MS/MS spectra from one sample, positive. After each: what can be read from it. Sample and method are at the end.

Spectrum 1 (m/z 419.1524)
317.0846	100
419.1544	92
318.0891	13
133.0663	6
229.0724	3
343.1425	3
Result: Ranked ion formulas (unconfirmed): C23H20FN4O3+ 0.90. RT 148 s.

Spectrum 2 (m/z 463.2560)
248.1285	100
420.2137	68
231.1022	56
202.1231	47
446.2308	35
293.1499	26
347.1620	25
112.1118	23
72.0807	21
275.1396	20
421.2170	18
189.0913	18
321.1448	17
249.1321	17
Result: Ion C23H35N4O6+, likely [M+H]+ of C23H34N4O6; structure open. RT 223 s.
Fragment ions: 72.0807: C4H10N+ | 112.1118: C7H14N+ | 189.0913: C12H13O2+ | 202.1231: C13H16NO+ | 231.1022: C14H15O3+ | 248.1285: C14H18NO3+ | 275.1396: C15H19N2O3+ | 293.1499: C15H21N2O4+ | 321.1448: C16H21N2O5+ | 347.1620: C21H21N3O2+• | 420.2137: C21H30N3O6+ (C2H5N lost)

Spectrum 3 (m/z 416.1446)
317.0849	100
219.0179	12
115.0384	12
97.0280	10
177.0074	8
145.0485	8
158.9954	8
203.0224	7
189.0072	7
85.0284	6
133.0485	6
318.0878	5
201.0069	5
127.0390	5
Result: By mass alone: 115.0384 C5H7O3+, 85.0284 C4H5O2+. RT 162 s.

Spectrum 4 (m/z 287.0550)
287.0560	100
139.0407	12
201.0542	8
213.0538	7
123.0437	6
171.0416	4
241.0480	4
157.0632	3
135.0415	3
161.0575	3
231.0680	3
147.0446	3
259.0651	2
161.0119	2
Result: Ion formula C15H11O6+; adduct and structure open. RT 187 s.

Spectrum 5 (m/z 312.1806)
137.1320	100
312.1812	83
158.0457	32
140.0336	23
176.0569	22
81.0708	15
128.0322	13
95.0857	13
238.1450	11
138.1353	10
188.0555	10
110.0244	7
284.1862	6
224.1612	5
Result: Tentative composition C16H26NO5+. This spectrum alone may not be enough to confirm it. RT 243 s.
Fragment ions: 95.0857: C7H11+ | 110.0244: C5H4NO2+ | 137.1320: C10H17+ | 140.0336: C6H6NO3+ | 188.0555: C7H10NO5+ | 284.1862: C15H26NO4+ (CO lost) | 312.1812: C16H26NO5+ precursor

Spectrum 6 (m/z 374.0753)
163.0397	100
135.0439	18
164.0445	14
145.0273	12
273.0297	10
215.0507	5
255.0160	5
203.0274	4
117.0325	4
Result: Ranked ion formulas (unconfirmed): C13H17N3O8P+ 0.57. The first would be C13H16N3O8P as [M+H]+. If C13H17N3O8P+: fragments: 255.0160 C9H8N2O5P+, 163.0397 C9H7O3+, 145.0273 C9H5O2+, 135.0439 C8H7O2+. RT 123 s.

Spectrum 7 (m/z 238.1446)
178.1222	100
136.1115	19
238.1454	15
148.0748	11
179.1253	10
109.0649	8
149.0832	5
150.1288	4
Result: Ion C13H20NO3+, likely [M+H]+ of C13H19NO3; structure open. RT 325 s.
Fragment ions: 109.0649: C7H9O+ | 136.1115: C9H14N+ | 148.0748: C9H10NO+ (C4H10O2 lost) | 178.1222: C11H16NO+ (C2H4O2 lost) | 238.1454: C13H20NO3+ precursor

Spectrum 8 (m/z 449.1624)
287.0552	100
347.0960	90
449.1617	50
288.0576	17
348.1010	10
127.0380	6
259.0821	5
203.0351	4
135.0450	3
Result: Ion C17H30NaO12+, likely [M+Na]+ of C17H30O12; structure open. RT 89 s.

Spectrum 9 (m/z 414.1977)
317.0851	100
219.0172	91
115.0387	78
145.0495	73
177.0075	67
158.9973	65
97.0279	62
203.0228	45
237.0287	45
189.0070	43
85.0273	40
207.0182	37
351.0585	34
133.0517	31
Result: Ion formula C16H32NO11+; adduct and structure open. RT 163 s.

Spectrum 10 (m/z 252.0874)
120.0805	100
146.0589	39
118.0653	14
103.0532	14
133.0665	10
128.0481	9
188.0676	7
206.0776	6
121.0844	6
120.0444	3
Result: Tentative composition C12H14NO5+. This spectrum alone may not be enough to confirm it. RT 195 s.
Fragment ions: 103.0532: C8H7+ | 118.0653: C8H8N+ | 120.0805: C8H10N+ | 146.0589: C9H8NO+
Structure candidates for C12H13NO5 [M+H]+, most likely first: n-carboxyacetyl-d-phenylalanine, O=C(O)CC(=O)NC(Cc1ccccc1)C(=O)O 0.44 | none of these 0.56

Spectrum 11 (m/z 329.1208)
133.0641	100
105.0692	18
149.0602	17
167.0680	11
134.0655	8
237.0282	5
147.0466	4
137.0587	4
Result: Mass differences fit C6H10O5 to 167.0680. By mass alone: 105.0692 C8H9+. RT 67 s.

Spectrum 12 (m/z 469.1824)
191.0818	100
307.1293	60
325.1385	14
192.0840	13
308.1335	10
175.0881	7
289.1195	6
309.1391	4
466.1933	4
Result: Tentative composition C21H29N2O10+. RT 213 s.
Fragment ions: 191.0818: C10H11N2O2+ | 307.1293: C15H19N2O5+ | 325.1385: C15H21N2O6+

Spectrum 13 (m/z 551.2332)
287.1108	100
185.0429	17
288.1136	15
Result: Tentative composition C22H40NaO14+. RT 101 s.

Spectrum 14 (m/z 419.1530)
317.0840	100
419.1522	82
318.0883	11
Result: Ion C16H28NaO11+, likely [M+Na]+ of C16H28O11; structure open. A better scan would help confirm this. RT 158 s.
Fragment ions: 317.0840: C11H18NaO9+ | 419.1522: C16H28NaO11+ precursor

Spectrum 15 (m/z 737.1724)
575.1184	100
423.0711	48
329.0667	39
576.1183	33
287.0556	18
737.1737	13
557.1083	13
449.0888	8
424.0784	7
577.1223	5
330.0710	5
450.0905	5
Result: Tentatively OCC1OC(Oc2cc3c(O)cc(O)c(C4c5c(O)cc(O)cc5OC(c5ccc(O)c(O)c5)C4O)c3[o+]c2-c2ccc(O)c(O)c2)C(O)C(O)C1O or a related isomer (C36H33O17, [M]+). RT 83 s.
Fragment ions: 287.0556: C15H11O6+ | 329.0667: C17H13O7+ | 423.0711: C22H15O9+ | 557.1083: C30H21O11+ | 575.1184: C30H23O12+ | 737.1737: C36H33O17+ precursor
Structure candidates for C36H33O17 [M]+, most likely first: OCC1OC(Oc2cc3c(O)cc(O)c(C4c5c(O)cc(O)cc5OC(c5ccc(O)c(O)c5)C4O)c3[o+]c2-c2ccc(O)c(O)c2)C(O)C(O)C1O 0.54 | OCC1OC(OC2C(c3ccc(O)c(O)c3)Oc3cc(O)cc(O)c3C2c2c(O)cc(O)c3cc(O)c(-c4ccc(O)c(O)c4)[o+]c23)C(O)C(O)C1O (in silico) 0.03 | none of these 0.43

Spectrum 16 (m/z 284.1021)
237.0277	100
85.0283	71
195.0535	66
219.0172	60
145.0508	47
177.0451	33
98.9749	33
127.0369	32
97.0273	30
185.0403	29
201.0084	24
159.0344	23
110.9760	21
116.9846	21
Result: By mass alone: 85.0283 C4H5O2+. RT 108 s.

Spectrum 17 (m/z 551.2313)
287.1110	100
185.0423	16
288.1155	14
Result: Tentative composition C22H40NaO14+. RT 102 s.
Fragment ions: 185.0423: C6H10NaO5+

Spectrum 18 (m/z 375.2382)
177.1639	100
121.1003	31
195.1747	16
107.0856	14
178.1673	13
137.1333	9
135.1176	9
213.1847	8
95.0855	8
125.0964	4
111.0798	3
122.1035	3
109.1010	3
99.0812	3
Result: Tentatively Tsangane L 3-glucoside, CC1=C(CCC(C)O)C(C)(C)CC(OC2OC(CO)C(O)C(O)C2O)C1 or a related isomer (C19H34O7, [M+H]+). Likely class: Prenol lipids. RT 236 s.
Fragment ions: 95.0855: C7H11+ | 107.0856: C8H11+ | 121.1003: C9H13+ | 125.0964: C8H13O+ | 177.1639: C13H21+ | 195.1747: C13H23O+ | 213.1847: C13H25O2+
Structure candidates for C19H34O7 [M+H]+, most likely first: Tsangane L 3-glucoside, CC1=C(CCC(C)O)C(C)(C)CC(OC2OC(CO)C(O)C(O)C2O)C1 0.34 | CC1=C(CCC(C)OC2OC(CO)C(O)C(O)C2O)C(C)(C)CC(O)C1 0.12 | none of these 0.54

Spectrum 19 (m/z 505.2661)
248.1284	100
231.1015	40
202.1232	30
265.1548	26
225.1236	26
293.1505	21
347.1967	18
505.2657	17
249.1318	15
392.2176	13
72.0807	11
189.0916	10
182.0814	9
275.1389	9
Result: Ion C25H37N4O7+, likely [M+H]+ of C25H36N4O7; structure open. RT 256 s.
Fragment ions: 72.0807: C4H10N+ | 182.0814: C9H12NO3+ | 189.0916: C12H13O2+ | 202.1232: C13H16NO+ | 225.1236: C11H17N2O3+ | 231.1015: C14H15O3+ | 248.1284: C14H18NO3+ | 265.1548: C14H21N2O3+ | 275.1389: C15H19N2O3+ | 293.1505: C15H21N2O4+ | 347.1967: C19H27N2O4+ | 392.2176: C20H30N3O5+ | 505.2657: C25H37N4O7+ precursor
Structure candidates for C25H36N4O7 [M+H]+, most likely first: CC(=O)NC(C)C(=O)NC1C(=O)NC(C(C)C)C(=O)NC(C(=O)O)Cc2ccc(cc2)OC1C(C)C (in silico) 0.11 | none of these 0.89

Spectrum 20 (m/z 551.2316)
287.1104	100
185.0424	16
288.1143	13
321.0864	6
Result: Tentative composition C22H40NaO14+. RT 109 s.
Fragment ions: 185.0424: C6H10NaO5+ | 287.1104: C11H20NaO7+

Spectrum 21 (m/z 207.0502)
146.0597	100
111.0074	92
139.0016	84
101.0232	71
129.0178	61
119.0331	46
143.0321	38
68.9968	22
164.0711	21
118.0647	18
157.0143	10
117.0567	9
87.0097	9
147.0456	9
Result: Ion C7H11O7+, likely [M+H]+ of C7H10O7; structure open. Likely class: Carboxylic acids and derivatives. RT 26 s.
Fragment ions: 68.9968: C3HO2+ | 101.0232: C4H5O3+ | 111.0074: C5H3O3+ (C2H8O4 lost) | 119.0331: C4H7O4+ (C3H4O3 lost) | 129.0178: C5H5O4+ (C2H6O3 lost)
Structure candidates for C7H10O7 [M+H]+, most likely first: 2-hydroxy-2-(2-methoxy-2-oxoethyl)butanedioic acid, COC(=O)CC(O)(CC(=O)O)C(=O)O 0.35 | 3-Hydroxy-3-(methoxycarbonyl)pentanedioic acid, COC(=O)C(O)(CC(=O)O)CC(=O)O 0.06 | none of these 0.59

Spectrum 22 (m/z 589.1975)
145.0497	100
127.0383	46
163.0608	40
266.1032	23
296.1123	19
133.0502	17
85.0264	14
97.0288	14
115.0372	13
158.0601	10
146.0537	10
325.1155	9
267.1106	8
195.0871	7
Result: By mass alone: 97.0288 C5H5O2+. RT 166 s.

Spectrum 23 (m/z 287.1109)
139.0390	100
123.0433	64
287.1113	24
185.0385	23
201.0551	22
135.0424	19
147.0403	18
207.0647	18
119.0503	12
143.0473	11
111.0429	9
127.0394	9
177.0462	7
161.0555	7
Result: By mass alone: 139.0390 C7H7O3+. RT 102 s.

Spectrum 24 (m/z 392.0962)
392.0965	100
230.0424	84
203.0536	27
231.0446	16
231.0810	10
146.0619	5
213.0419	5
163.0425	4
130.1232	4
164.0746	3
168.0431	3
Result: Ion C16H19NNaO9+, likely [M+Na]+ of C16H19NO9; structure open. This ion alone may not settle the call. RT 34 s.
Fragment ions: 203.0536: C8H11O6+ | 230.0424: C10H9NNaO4+ | 392.0965: C16H19NNaO9+ precursor

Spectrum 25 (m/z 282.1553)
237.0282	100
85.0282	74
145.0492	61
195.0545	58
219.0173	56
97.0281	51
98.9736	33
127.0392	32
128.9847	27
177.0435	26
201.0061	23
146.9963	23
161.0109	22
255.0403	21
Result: Ion C11H24NO7+, likely [M+NH4]+ of C11H20O7; structure open. Some main peaks are unassigned, so the spectrum may be mixed. RT 112 s.

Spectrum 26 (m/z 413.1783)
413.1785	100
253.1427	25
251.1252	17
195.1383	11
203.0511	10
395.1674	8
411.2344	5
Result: Mass differences fit H2O to 395.1674, C6H10O5 to 251.1252. RT 220 s.

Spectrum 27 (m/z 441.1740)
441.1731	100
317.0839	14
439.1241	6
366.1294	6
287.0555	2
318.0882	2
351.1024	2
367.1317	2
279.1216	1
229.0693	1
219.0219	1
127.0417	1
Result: Ion C19H30NaO10+, likely [M+Na]+ of C19H30O10; structure open. RT 179 s.

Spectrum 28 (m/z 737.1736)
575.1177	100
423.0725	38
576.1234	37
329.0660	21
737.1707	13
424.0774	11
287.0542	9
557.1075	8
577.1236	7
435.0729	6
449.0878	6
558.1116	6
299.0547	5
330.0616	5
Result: Tentatively OCC1OC(Oc2cc3c(O)cc(O)c(C4c5c(O)cc(O)cc5OC(c5ccc(O)c(O)c5)C4O)c3[o+]c2-c2ccc(O)c(O)c2)C(O)C(O)C1O or a related isomer (C36H33O17, [M]+). RT 87 s.
Fragment ions: 287.0542: C15H11O6+ | 299.0547: C16H11O6+ | 329.0660: C17H13O7+ | 423.0725: C22H15O9+ | 449.0878: C24H17O9+ | 557.1075: C30H21O11+ | 575.1177: C30H23O12+ | 737.1707: C36H33O17+ precursor
Structure candidates for C36H33O17 [M]+, most likely first: OCC1OC(Oc2cc3c(O)cc(O)c(C4c5c(O)cc(O)cc5OC(c5ccc(O)c(O)c5)C4O)c3[o+]c2-c2ccc(O)c(O)c2)C(O)C(O)C1O 0.54 | OCC1OC(OC2C(c3ccc(O)c(O)c3)Oc3cc(O)cc(O)c3C2c2c(O)cc(O)c3cc(O)c(-c4ccc(O)c(O)c4)[o+]c23)C(O)C(O)C1O (in silico) 0.03 | none of these 0.43

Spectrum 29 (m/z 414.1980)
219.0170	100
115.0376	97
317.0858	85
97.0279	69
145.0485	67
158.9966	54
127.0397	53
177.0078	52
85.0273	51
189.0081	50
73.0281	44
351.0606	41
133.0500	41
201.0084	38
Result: Tentative composition C16H32NO11+. This spectrum alone may not be enough to confirm it. RT 161 s.

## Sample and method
Source given for the study: food metagenome
Mass spectrometer: maXis
Preparation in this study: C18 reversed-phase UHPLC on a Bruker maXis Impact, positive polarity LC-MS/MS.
Material: nectarine
Setting: food
Method: maXis Impact C18 RP-UHPLC positive mode
Dataset: GFOP CMI workshop test data
Tags: CMI workshop
